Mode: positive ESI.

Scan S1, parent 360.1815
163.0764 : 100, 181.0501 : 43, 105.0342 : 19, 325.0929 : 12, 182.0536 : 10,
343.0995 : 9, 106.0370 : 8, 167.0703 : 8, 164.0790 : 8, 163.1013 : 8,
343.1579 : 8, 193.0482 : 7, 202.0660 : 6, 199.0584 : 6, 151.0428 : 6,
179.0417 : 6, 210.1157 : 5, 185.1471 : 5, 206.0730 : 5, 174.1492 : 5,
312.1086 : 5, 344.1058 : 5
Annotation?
Tentative composition C20H26NO5+. This scan alone may not settle the call. Estimated probability 0.85. RT = 1.9 min

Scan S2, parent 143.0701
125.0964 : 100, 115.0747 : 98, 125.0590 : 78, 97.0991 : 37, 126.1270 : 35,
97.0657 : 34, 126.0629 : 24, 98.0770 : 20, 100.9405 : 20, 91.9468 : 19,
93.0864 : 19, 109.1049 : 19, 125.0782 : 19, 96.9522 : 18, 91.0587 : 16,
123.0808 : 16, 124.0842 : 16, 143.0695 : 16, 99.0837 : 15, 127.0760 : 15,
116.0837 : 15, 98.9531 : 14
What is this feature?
Mass differences fit H2O to 125.0590, CO to 115.0747, CH2O2 to 97.0657. Tentative composition C7H11O3+. This scan alone may not settle the call. RT = 2.0 min

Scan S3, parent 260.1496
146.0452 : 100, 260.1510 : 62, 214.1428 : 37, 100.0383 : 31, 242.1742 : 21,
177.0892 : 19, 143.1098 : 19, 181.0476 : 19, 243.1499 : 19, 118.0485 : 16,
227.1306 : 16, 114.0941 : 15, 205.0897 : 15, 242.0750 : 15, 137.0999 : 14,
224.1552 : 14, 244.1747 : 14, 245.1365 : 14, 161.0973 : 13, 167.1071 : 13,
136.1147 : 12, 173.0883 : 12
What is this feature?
Mass differences fit CH2O2 to 214.1428. Tentative composition C12H22NO5+. This scan alone may not settle the call. RT = 1.9 min

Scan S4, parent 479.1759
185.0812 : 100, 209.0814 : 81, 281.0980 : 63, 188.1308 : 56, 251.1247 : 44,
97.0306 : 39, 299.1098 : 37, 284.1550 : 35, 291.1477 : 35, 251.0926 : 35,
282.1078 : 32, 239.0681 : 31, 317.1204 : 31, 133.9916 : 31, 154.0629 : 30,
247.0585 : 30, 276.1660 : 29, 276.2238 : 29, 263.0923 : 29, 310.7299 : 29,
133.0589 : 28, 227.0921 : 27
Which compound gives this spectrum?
Mass differences fit C6H10O5 to 317.1204, C6H12O6 to 299.1098. Tentative composition C20H31O13+. This scan alone may not settle the call. RT = 1.9 min

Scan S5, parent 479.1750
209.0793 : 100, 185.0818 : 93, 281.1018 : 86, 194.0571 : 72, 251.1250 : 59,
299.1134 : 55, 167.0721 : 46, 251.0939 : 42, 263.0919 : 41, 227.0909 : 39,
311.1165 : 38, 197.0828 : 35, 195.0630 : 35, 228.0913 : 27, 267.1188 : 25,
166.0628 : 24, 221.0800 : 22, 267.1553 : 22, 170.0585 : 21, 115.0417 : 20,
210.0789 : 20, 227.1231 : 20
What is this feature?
Mass differences fit C6H12O6 to 299.1134. Composition C20H31O13+; not identified further. This scan alone may not settle the call. Estimated probability 0.92. RT = 2.1 min

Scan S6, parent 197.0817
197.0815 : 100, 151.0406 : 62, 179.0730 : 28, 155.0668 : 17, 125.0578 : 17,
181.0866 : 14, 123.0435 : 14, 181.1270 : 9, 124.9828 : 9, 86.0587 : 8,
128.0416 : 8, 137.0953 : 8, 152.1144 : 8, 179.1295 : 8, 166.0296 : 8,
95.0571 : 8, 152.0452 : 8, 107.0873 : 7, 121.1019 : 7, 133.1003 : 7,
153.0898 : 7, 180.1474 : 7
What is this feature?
Mass differences fit C2H6O to 151.0406. Assigned ions: 179.0730 C10H11O3+, 151.0406 C8H7O3+, 123.0435 C7H7O2+, 107.0873 C8H11+. Composition C10H13O4+; not identified further. RT = 2.1 min

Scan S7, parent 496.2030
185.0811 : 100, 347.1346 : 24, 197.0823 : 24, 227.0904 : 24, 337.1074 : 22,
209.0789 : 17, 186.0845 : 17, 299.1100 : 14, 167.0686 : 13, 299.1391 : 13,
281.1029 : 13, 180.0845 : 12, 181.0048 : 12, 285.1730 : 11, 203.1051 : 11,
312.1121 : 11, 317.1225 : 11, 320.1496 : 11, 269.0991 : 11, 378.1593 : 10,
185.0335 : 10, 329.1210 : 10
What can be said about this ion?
Tentative composition C20H34NO13+. Estimated probability 0.58. RT = 1.8 min.
Candidates for C20H30O13 [M+NH4]+, with the chance of each: Kelampayoside A, COc1cc(OC2OC(COC3OCC(O)(CO)C3O)C(O)C(O)C2O)cc(OC)c1OC 0.13 | COc1cc(OC2OC(COC3OCC(O)C(O)C3O)C(O)C(O)C2O)cc(OC)c1OC 0.03 | not listed 0.84

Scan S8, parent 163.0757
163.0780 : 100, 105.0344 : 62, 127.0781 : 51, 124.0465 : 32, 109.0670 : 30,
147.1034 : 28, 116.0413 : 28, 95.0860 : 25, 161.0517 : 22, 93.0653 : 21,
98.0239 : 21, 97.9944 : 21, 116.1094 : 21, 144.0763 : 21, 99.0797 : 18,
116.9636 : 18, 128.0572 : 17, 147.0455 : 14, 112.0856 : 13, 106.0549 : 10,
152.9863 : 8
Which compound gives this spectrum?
Tentative composition C10H11O2+. This scan alone may not settle the call. Some main peaks are unassigned, so the spectrum may be mixed. RT = 1.9 min

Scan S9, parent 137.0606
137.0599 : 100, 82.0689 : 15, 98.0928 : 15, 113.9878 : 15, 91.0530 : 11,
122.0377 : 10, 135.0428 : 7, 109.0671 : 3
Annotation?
Tentative composition C8H9O2+. This scan alone may not settle the call. RT = 2.0 min

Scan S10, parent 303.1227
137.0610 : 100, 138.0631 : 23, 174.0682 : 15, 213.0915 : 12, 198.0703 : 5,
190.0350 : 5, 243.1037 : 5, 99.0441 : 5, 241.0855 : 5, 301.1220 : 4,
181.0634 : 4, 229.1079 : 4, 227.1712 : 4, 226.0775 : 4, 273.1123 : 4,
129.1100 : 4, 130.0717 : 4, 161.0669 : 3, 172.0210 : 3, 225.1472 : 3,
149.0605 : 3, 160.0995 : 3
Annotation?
Peaks explained: 243.1037 C15H15O3+, 241.0855 C15H13O3+, 213.0915 C14H13O2+, 137.0610 C8H9O2+, 99.0441 C5H7O2+. Tentative composition C17H19O5+. Estimated probability 0.55. RT = 2.0 min

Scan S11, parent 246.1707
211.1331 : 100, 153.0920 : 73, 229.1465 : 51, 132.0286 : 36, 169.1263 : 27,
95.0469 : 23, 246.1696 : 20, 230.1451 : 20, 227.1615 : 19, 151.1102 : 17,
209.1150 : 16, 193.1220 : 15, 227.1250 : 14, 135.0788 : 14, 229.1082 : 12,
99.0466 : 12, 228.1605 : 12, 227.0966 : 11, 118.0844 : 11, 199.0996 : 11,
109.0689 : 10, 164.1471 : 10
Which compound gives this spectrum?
Mass differences fit H2O to 228.1605, H2O + NH3 to 211.1331. Tentative composition C12H24NO4+. Estimated probability 0.81. RT = 2.1 min

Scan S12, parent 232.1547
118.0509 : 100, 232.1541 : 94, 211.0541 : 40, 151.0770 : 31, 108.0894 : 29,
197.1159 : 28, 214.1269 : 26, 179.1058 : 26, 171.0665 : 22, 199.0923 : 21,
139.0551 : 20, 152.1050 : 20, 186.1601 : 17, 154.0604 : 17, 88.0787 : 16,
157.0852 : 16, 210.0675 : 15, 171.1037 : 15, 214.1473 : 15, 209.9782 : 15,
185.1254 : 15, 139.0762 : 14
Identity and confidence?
Tentative composition C11H22NO4+. Some main peaks are unassigned, so the spectrum may be mixed. RT = 2.0 min

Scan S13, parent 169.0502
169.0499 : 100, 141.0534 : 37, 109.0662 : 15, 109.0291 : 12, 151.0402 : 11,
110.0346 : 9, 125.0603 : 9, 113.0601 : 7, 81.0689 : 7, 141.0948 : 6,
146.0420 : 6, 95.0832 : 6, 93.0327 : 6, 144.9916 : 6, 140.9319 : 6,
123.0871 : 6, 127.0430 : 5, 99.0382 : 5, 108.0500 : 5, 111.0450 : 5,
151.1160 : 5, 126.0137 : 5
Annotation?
Mass differences fit H2O to 151.0402, CO2 to 125.0603, C2H4O2 to 109.0291. Main product ions: 151.0402 C8H7O3+, 125.0603 C7H9O2+, 113.0601 C6H9O2+, 109.0291 C6H5O2+, 93.0327 C6H5O+, 81.0689 C6H9+. Composition C8H9O4+; not identified further. RT = 1.9 min

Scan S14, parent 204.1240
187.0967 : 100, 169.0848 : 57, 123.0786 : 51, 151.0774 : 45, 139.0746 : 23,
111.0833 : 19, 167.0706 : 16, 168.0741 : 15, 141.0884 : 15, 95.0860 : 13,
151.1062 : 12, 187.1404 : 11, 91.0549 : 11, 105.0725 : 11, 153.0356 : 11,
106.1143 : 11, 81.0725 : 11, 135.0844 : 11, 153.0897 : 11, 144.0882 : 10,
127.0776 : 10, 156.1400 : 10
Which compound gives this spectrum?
Mass differences fit NH3 to 187.0967. Composition C9H18NO4+; not identified further. RT = 2.0 min

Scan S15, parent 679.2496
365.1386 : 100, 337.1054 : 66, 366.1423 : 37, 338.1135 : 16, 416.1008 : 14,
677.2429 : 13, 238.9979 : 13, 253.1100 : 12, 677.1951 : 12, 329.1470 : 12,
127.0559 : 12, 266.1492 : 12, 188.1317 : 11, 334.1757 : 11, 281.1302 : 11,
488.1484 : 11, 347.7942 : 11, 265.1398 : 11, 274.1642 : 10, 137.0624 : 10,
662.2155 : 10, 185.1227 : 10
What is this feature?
Tentative composition C35H35N8O5S+. Estimated probability 0.57. RT = 1.9 min.
Candidates for C35H34N8O5S [M+H]+, with the chance of each: [C-]#[N+]C(=Cc1cc2c(s1)-c1ccc(N(C)CCOC(=O)NCc3ccc(COc4nc(N)nc5nc[nH]c45)cc3)cc1C2(C)C)C(=O)OC 0.20 | COC(=O)C(C#N)=Cc1cc2c(s1)-c1ccc(N(C)CCOC(=O)NCc3ccc(COc4nc(N)nc5nc[nH]c45)cc3)cc1C2(C)C 0.06 | not listed 0.74

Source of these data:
Sample origin: Homo sapiens
Acquired on: maXis
Preparation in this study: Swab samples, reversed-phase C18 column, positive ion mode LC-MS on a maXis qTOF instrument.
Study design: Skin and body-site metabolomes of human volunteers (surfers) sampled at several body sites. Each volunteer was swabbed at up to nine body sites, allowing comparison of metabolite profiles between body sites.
Method: C18 column, positive mode, maXis
Material: swab, mouth
Project: Surferbiome Morocco
MassIVE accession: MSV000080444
